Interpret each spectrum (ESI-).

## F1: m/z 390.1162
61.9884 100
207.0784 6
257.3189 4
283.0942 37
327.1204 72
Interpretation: Formula candidates: C14H20N3O10- (77% of fragment height); C12H25NO11P- (84% of fragment height). tR 316 s. CE 30.

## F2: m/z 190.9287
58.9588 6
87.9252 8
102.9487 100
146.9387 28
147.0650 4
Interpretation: Likely inorganic or metal-containing ion. Estimated probability 0.80. tR 387 s. CE 30.

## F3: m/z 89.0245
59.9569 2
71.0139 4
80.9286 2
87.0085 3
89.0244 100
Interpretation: Tentatively Dihydroxyacetone, O=C(CO)CO or a related isomer (C3H6O3, [M-H]-). tR 362 s. CE 30.

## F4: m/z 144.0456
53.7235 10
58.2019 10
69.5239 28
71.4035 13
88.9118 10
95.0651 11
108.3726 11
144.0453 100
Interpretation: Tentative composition C9H6NO-. Another ion of the same compound would help confirm this. tR 373 s. CE 30.

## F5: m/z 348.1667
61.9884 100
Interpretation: Tentative composition C15H26NO8-. Estimated probability 0.89. tR 401 s. CE 30.

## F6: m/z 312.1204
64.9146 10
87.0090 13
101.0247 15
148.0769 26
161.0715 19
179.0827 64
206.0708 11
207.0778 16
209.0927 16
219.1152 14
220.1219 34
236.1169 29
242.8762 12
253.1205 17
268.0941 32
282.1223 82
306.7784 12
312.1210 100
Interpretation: Tentative composition C13H18N3O6-. Another ion of the same compound would help confirm this. Estimated probability 0.58. tR 409 s. CE 30.
Annotated peaks: 312.1210 precursor; 268.0941 C11H14N3O5-; 236.1169 C12H16N2O3-•; 220.1219 C12H16N2O2-•; 209.0927 C10H13N2O3-; 207.0778 C10H11N2O3-; 179.0827 C9H11N2O2-; 161.0715 C9H9N2O-; 148.0769 C9H10NO-; 101.0247 C4H5O3-; 87.0090 C3H3O3-

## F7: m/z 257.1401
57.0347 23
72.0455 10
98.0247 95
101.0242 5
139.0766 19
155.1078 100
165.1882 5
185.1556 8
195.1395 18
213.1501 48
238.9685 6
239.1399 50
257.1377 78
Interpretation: C13H21O5-; most likely C13H22O5 as [M-H]-. No structure assigned. This scan alone may not settle the call. Estimated probability 0.91. tR 308 s. CE 30.
Annotated peaks: 257.1377 precursor; 213.1501 C12H21O3-; 195.1395 C12H19O2-; 155.1078 C9H15O2-; 139.0766 C8H11O2-; 101.0242 C4H5O3-; 57.0347 C3H5O-

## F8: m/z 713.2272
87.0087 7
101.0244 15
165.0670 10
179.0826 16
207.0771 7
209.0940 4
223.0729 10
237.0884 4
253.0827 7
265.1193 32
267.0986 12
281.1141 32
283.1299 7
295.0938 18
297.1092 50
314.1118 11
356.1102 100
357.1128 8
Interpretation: Possibly a dimer of the ion at 356.1102. tR 374 s. CE 30.

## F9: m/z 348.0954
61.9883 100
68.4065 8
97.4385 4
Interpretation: Tentative composition C14H14N5O6-. Estimated probability 0.52. tR 393 s. CE 30.

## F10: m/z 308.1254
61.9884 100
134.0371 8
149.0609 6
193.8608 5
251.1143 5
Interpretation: Tentative composition C14H18N3O5-. Estimated probability 0.84. tR 309 s. CE 30.
Annotated peaks: 149.0609 C9H9O2-

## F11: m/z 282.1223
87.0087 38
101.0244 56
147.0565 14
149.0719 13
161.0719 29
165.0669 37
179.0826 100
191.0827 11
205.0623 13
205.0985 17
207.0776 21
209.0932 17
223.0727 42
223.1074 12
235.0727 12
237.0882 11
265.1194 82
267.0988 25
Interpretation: Unassigned. tR 374 s. CE 30.

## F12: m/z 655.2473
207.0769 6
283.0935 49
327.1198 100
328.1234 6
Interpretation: Possibly a dimer of the ion at 327.1198. Formula candidates: C28H39N4O14- (93% of fragment height). tR 318 s. CE 30.

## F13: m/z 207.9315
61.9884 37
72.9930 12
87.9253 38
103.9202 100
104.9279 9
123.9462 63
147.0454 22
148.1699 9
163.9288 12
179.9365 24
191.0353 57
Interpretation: Likely inorganic or metal-containing ion. Estimated probability 0.80. tR 350 s. CE 30.

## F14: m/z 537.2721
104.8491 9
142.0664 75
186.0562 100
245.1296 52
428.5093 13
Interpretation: Formula candidates: C29H37N4O6- (80% of fragment height). tR 309 s. CE 30.

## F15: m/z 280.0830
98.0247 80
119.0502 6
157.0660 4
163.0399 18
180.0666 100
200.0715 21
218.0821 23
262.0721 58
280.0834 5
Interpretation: Likely O=C(O)CCC(=O)NC(Cc1ccc(O)cc1)C(=O)O (C13H15NO6, [M-H]-). Class: Carboxylic acids and derivatives. Estimated probability 0.74. tR 298 s. CE 30.
Annotated peaks: 280.0834 precursor; 262.0721 C13H12NO5-; 218.0821 C12H12NO3-; 200.0715 C12H10NO2-; 180.0666 C9H10NO3- (piece *NC(Cc1ccc(O)cc1)C(=O)O); 163.0399 C9H7O3- (piece *C(Cc1ccc(O)cc1)C(=O)O); 157.0660 C11H9O-; 119.0502 C8H7O-; 98.0247 C4H4NO2-
Structure candidates for C13H15NO6 [M-H]-, most likely first: O=C(O)CCC(=O)NC(Cc1ccc(O)cc1)C(=O)O: 0.74; not listed: 0.26

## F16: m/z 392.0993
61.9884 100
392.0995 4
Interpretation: Tentative composition C18H18NO9-. Another ion of the same compound would help confirm this. Estimated probability 0.65. tR 345 s. CE 30.

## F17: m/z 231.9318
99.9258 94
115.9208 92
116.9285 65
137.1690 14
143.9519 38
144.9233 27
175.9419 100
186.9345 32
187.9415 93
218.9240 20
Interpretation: Likely inorganic or metal-containing ion. Estimated probability 0.80. tR 325 s. CE 30.

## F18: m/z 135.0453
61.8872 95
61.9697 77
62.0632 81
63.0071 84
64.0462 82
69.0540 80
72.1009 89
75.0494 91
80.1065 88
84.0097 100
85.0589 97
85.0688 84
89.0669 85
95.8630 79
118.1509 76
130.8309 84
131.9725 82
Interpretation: Tentative composition C8H7O2-. Some main peaks are unassigned, so the spectrum may be mixed. tR 397 s. CE 30.

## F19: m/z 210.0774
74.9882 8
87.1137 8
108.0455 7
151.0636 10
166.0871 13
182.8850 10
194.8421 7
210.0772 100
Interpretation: Tentative composition C10H12NO4-. tR 335 s. CE 30.

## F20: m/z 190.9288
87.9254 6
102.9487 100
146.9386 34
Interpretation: Likely inorganic or metal-containing ion. Estimated probability 0.80. tR 303 s. CE 30.

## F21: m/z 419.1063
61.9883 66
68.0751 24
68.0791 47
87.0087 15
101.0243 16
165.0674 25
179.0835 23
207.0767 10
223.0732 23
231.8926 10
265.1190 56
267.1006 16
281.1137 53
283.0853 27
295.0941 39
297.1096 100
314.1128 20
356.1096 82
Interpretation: No confident match or formula. tR 374 s. CE 30.

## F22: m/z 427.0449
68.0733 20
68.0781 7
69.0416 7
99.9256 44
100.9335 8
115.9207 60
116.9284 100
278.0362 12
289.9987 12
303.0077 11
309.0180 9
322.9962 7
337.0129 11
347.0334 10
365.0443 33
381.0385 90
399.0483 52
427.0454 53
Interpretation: Neutral losses: CO to 399.0483, CH2O2 to 381.0385. tR 325 s. CE 30.

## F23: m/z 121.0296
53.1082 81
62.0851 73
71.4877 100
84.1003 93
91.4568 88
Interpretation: Tentative composition C7H5O2-. Possibly formed in the source. Some main peaks are unassigned, so the spectrum may be mixed. tR 372 s. CE 30.

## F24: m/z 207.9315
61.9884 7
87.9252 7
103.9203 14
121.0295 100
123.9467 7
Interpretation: Likely inorganic or metal-containing ion. Estimated probability 0.80. tR 398 s. CE 30.

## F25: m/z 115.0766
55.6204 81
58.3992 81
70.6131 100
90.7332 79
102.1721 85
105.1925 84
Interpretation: Tentative composition C6H11O2-. Possibly formed in the source. Some main peaks are unassigned, so the spectrum may be mixed. tR 393 s. CE 30.

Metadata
MS platform: Thermo Scientific Q Exactive Plus
